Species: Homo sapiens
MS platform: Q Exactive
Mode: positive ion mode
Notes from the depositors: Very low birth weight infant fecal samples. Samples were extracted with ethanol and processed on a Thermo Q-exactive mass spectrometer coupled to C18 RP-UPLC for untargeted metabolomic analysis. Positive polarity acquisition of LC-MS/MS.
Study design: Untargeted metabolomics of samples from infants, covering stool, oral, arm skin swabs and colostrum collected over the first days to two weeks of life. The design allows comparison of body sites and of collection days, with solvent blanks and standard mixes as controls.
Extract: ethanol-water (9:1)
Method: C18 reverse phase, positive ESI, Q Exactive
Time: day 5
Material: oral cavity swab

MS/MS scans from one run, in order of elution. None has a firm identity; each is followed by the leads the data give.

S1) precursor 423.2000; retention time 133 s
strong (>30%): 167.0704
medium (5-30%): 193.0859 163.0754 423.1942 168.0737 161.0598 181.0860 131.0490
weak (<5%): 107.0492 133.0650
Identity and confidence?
[M+H]+ of C22H30O8; best candidate, uncertain: 5,5'-Dimethoxysecoisolariciresinol, COc1cc(CC(CO)C(CO)Cc2cc(OC)c(O)c(OC)c2)cc(OC)c1O.
Ranked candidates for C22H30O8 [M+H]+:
5,5'-Dimethoxysecoisolariciresinol, COc1cc(CC(CO)C(CO)Cc2cc(OC)c(O)c(OC)c2)cc(OC)c1O 0.56
COc1cc(CC(O)C(O)CC(O)CCc2cc(OC)c(O)c(OC)c2)ccc1O 0.04
none of these 0.40
Annotated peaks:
m/z 193.0859 C11H13O3+
m/z 181.0860 C10H13O3+
m/z 167.0704 C9H11O3+
m/z 163.0754 C10H11O2+
m/z 161.0598 C10H9O2+
m/z 133.0650 C9H9O+
m/z 131.0490 C9H7O+
m/z 107.0492 C7H7O+

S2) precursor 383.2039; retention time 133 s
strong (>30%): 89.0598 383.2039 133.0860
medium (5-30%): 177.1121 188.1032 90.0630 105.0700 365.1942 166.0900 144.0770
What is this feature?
C18H32NaO7+; most likely C18H32O7 as [M+Na]+. No structure assigned. A better scan would help confirm this.
Annotated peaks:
m/z 383.2039 C18H32NaO7+ precursor
m/z 365.1942 C18H30NaO6+ (H2O lost)
m/z 177.1121 C8H17O4+
m/z 133.0860 C6H13O3+
m/z 105.0700 C8H9+
m/z 89.0598 C4H9O2+

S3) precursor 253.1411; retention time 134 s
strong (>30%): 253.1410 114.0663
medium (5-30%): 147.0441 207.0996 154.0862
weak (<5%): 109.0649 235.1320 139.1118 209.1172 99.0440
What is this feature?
Ion formula probably C12H22NaO4+. This ion alone may not settle the call.

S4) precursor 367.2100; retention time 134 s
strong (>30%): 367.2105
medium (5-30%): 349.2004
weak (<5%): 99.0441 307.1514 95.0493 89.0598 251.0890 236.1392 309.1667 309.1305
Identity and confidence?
C18H32NaO6+; most likely C18H32O6 as [M+Na]+. No structure assigned. A better scan would help confirm this.
Annotated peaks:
m/z 367.2105 C18H32NaO6+ precursor
m/z 349.2004 C18H30NaO5+ (H2O lost)
m/z 309.1667 C15H26NaO5+ (C3H6O lost)
m/z 309.1305 C14H22NaO6+ (C4H10 lost)
m/z 307.1514 C15H24NaO5+ (C3H8O lost)
m/z 251.0890 C11H16NaO5+ (C7H16O lost)
m/z 99.0441 C5H7O2+
m/z 95.0493 C6H7O+
m/z 89.0598 C4H9O2+

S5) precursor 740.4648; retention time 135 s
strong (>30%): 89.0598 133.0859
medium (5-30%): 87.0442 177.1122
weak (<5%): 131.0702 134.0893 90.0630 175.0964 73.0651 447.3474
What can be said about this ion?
[M+NH4]+ of C32H66O17, probably HO-PEG16-OH, OCCOCCOCCOCCOCCOCCOCCOCCOCCOCCOCCOCCOCCOCCOCCOCCO.
Ranked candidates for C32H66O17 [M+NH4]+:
HO-PEG16-OH, OCCOCCOCCOCCOCCOCCOCCOCCOCCOCCOCCOCCOCCOCCOCCOCCO 0.84
none of these 0.16
Annotated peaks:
m/z 177.1122 C8H17O4+ from *CCOCCOCCOCCO
m/z 133.0859 C6H13O3+ from *CCOCCOCCO
m/z 131.0702 C6H11O3+
m/z 89.0598 C4H9O2+ from *CCOCCO
m/z 87.0442 C4H7O2+

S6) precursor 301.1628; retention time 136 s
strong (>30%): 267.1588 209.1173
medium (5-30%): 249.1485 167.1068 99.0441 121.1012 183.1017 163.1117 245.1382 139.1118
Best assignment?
Ion formula C15H25O6+; adduct and structure open.
Annotated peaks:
m/z 245.1382 C12H21O5+ (C3H4O lost)
m/z 209.1173 C12H17O3+ (C3H8O3 lost)
m/z 183.1017 C10H15O3+ (C5H10O3 lost)
m/z 167.1068 C10H15O2+ (C5H10O4 lost)
m/z 163.1117 C11H15O+ (C4H10O5 lost)
m/z 139.1118 C9H15O+ (C6H10O5 lost)
m/z 121.1012 C9H13+ (C6H12O6 lost)
m/z 99.0441 C5H7O2+

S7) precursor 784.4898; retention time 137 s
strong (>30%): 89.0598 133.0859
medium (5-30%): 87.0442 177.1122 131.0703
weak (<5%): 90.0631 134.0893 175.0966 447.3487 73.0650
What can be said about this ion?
[M+NH4]+ of C34H70O18, probably HO-PEG17-OH, OCCOCCOCCOCCOCCOCCOCCOCCOCCOCCOCCOCCOCCOCCOCCOCCOCCO.
Ranked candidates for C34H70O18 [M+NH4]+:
HO-PEG17-OH, OCCOCCOCCOCCOCCOCCOCCOCCOCCOCCOCCOCCOCCOCCOCCOCCOCCO 0.87
none of these 0.13
Annotated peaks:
m/z 177.1122 C8H17O4+ from *CCOCCOCCOCCO
m/z 133.0859 C6H13O3+ from *CCOCCOCCO
m/z 131.0703 C6H11O3+
m/z 89.0598 C4H9O2+ from *CCOCCO
m/z 87.0442 C4H7O2+

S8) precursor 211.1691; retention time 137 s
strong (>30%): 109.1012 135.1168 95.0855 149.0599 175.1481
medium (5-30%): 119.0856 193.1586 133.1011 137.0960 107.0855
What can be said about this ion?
C13H23O2+; most likely C13H22O2 as [M+H]+. No structure assigned.
Annotated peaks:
m/z 193.1586 C13H21O+ (H2O lost)
m/z 175.1481 C13H19+ (2 H2O lost)
m/z 137.0960 C9H13O+ (C4H10O lost)
m/z 135.1168 C10H15+ (C3H8O2 lost)
m/z 133.1011 C10H13+ (C3H10O2 lost)
m/z 109.1012 C8H13+ (C5H10O2 lost)
m/z 107.0855 C8H11+ (C5H12O2 lost)
m/z 95.0855 C7H11+ (C6H12O2 lost)

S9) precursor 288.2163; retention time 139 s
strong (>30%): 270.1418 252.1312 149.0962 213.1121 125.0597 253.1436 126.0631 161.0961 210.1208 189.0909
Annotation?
Ion formula C15H30NO4+; adduct and structure open. A better scan would help confirm this.
Annotated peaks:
m/z 149.0962 C10H13O+ (C5H17NO3 lost)
m/z 125.0597 C7H9O2+ (C8H21NO2 lost)

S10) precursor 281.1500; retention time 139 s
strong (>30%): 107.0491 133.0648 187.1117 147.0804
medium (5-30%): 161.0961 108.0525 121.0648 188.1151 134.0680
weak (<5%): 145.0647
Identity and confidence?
Ranked ion formulas (unconfirmed): C14H21N2O4+ (98% of fragment height). If right, neutral C14H20N2O4, [M+H]+. Under C14H21N2O4+: fragment formulas: 187.1117 C13H15O+, 161.0961 C11H13O+, 147.0804 C10H11O+, 145.0647 C10H9O+, 133.0648 C9H9O+, 121.0648 C8H9O+, 107.0491 C7H7O+.

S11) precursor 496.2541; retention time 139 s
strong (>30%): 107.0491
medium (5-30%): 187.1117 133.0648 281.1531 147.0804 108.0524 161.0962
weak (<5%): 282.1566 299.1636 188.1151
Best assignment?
Tentatively OCC1OC(OC(CCc2ccc(O)cc2)CC(O)CCc2ccc(O)cc2)C(O)C(O)C1O or a related isomer (C25H34O9, [M+NH4]+).
Ranked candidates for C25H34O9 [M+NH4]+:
OCC1OC(OC(CCc2ccc(O)cc2)CC(O)CCc2ccc(O)cc2)C(O)C(O)C1O 0.52
OCC1OC(OC(CCc2ccc(O)cc2)C(O)CCCc2ccc(O)cc2)C(O)C(O)C1O 0.06
none of these 0.42
Annotated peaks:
m/z 187.1117 C13H15O+
m/z 161.0962 C11H13O+
m/z 147.0804 C10H11O+
m/z 133.0648 C9H9O+
m/z 107.0491 C7H7O+

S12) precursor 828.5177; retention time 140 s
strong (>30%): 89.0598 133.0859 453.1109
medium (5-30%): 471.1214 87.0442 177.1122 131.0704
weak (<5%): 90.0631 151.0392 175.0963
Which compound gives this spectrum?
[M+NH4]+ of C36H74O19; best candidate, uncertain: OCCOCCOCCOCCOCCOCCOCCOCCOCCOCCOCCOCCOCCOCCOCCOCCOCCOCCO.
Ranked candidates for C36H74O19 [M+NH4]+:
OCCOCCOCCOCCOCCOCCOCCOCCOCCOCCOCCOCCOCCOCCOCCOCCOCCOCCO 0.68
none of these 0.32
Annotated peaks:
m/z 177.1122 C8H17O4+
m/z 151.0392 C8H7O3+
m/z 133.0859 C6H13O3+
m/z 131.0704 C6H11O3+
m/z 89.0598 C4H9O2+
m/z 87.0442 C4H7O2+

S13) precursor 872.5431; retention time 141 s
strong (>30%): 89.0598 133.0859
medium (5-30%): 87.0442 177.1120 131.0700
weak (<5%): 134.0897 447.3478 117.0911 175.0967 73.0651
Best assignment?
[M+NH4]+ of C38H78O20, probably OCCOCCOCCOCCOCCOCCOCCOCCOCCOCCOCCOCCOCCOCCOCCOCCOCCOCCOCCO.
Ranked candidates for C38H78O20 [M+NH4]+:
OCCOCCOCCOCCOCCOCCOCCOCCOCCOCCOCCOCCOCCOCCOCCOCCOCCOCCOCCO 0.73
none of these 0.27
Annotated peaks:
m/z 177.1120 C8H17O4+ from *CCOCCOCCOCCO
m/z 133.0859 C6H13O3+ from *CCOCCOCCO
m/z 131.0700 C6H11O3+
m/z 89.0598 C4H9O2+ from *CCOCCO
m/z 87.0442 C4H7O2+

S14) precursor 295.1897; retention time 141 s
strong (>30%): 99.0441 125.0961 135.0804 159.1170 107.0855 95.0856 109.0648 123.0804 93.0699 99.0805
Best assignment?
C17H27O4+; most likely C17H26O4 as [M+H]+. No structure assigned.
Annotated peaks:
m/z 159.1170 C12H15+ (C5H12O4 lost)
m/z 135.0804 C9H11O+ (C8H16O3 lost)
m/z 125.0961 C8H13O+ (C9H14O3 lost)
m/z 123.0804 C8H11O+ (C9H16O3 lost)
m/z 109.0648 C7H9O+ (C10H18O3 lost)
m/z 107.0855 C8H11+ (C9H16O4 lost)
m/z 99.0805 C6H11O+ (C11H16O3 lost)
m/z 99.0441 C5H7O2+ (C12H20O2 lost)
m/z 95.0856 C7H11+
m/z 93.0699 C7H9+

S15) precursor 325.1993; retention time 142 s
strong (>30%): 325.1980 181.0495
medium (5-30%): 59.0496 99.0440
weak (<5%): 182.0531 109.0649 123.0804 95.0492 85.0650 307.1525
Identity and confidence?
Ranked ion formulas (unconfirmed): C18H29O5+ (86% of fragment height). Under C18H29O5+: fragment formulas: 181.0495 C9H9O4+, 123.0804 C8H11O+, 109.0649 C7H9O+, 99.0440 C5H7O2+, 95.0492 C6H7O+, 85.0650 C5H9O+, 59.0496 C3H7O+.
